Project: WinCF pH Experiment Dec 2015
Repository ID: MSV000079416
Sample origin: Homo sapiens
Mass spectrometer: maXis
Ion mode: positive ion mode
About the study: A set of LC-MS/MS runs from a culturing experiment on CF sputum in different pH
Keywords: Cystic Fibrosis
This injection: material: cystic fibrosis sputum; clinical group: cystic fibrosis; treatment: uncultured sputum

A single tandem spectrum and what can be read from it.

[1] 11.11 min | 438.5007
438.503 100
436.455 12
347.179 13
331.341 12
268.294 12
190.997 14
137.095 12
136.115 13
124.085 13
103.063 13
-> Tentative composition C30H64N+. Some main peaks are unassigned, so the spectrum may be mixed.
